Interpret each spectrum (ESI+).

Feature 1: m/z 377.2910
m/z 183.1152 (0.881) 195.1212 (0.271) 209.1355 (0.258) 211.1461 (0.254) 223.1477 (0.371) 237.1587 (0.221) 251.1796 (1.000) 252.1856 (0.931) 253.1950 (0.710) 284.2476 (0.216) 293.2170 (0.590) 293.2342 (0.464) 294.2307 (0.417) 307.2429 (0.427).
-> Unassigned. RT = 7.9 min

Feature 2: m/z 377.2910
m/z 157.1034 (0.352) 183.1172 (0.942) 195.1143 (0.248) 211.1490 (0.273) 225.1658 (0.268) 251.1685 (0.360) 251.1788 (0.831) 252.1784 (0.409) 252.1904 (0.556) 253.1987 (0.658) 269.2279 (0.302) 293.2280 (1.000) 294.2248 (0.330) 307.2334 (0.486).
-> Unknown. RT = 7.9 min

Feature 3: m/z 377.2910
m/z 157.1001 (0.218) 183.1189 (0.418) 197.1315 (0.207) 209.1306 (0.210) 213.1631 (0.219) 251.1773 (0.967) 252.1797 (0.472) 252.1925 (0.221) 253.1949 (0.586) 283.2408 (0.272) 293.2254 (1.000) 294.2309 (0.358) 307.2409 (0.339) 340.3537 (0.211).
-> No confident match or formula. RT = 7.9 min

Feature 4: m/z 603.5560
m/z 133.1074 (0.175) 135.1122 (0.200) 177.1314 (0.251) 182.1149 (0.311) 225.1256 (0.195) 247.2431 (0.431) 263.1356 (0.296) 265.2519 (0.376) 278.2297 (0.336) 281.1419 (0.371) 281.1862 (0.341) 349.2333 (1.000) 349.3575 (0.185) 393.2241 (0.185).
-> Not annotated. RT = 7.9 min

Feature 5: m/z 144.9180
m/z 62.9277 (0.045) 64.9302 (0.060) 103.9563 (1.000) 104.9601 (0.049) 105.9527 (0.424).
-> Reads as inorganic or metal-containing ion. RT = 7.9 min

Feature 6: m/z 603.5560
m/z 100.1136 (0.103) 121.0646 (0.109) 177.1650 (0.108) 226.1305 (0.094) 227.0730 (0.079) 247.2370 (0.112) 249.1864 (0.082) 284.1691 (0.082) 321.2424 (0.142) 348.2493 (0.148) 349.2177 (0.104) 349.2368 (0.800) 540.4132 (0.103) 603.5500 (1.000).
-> Unassigned. RT = 7.9 min

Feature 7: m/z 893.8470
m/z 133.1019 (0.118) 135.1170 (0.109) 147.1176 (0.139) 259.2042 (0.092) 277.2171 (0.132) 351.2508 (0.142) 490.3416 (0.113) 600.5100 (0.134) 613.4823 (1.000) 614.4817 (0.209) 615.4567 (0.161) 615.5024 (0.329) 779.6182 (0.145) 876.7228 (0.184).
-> Small ions: 147.1176 C11H15+, 135.1170 C10H15+, 133.1019 C10H13+. RT = 8.0 min

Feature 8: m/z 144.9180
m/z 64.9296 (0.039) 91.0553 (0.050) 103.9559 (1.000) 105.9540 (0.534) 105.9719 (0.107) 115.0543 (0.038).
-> Reads as inorganic or metal-containing ion. RT = 8.0 min

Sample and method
MS platform: Xevo TQ MS
Run type: blank
Study: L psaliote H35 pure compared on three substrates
Tags: Hyperparasite fungi
